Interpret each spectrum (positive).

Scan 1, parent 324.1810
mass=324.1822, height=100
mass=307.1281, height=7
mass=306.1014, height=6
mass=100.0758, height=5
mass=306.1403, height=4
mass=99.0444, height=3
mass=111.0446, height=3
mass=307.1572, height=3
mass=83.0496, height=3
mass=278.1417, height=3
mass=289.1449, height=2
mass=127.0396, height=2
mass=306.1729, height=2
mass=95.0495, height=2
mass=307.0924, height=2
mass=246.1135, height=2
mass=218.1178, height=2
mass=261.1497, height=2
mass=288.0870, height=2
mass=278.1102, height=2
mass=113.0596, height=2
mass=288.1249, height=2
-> C17H26NO5+; most likely C17H25NO5 as [M+H]+. No structure assigned. A better scan would help confirm this. RT = 82 s

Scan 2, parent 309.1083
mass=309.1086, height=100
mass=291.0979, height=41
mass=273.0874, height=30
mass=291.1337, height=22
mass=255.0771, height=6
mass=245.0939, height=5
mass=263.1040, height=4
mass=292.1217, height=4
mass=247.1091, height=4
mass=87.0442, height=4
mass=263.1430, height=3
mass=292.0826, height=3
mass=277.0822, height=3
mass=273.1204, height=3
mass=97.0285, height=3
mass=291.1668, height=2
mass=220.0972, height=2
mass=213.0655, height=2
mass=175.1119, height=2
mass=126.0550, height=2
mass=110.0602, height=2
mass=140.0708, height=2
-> C14H17N2O6+; most likely C14H16N2O6 as [M+H]+. No structure assigned. RT = 86 s

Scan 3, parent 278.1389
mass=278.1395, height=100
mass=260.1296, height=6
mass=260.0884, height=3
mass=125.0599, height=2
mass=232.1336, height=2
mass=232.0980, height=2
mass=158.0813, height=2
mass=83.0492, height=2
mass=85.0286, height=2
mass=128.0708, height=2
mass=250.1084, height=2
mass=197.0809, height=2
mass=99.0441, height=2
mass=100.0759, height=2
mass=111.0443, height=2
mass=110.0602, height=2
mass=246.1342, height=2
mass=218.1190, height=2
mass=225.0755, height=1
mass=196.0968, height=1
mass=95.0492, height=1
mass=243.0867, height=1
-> Ion formula C15H20NO4+; adduct and structure open. RT = 85 s

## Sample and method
Source given for the study: environmental samples
Instrument: Q Exactive
Study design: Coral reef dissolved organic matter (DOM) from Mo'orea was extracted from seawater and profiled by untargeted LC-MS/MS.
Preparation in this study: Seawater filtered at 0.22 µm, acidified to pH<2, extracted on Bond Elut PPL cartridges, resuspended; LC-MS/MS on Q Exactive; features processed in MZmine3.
Method: Q Exactive LC-MS/MS, PPL extract
Setting: coral reef, Mo'orea
Material: seawater DOM (PPL extract)
Project: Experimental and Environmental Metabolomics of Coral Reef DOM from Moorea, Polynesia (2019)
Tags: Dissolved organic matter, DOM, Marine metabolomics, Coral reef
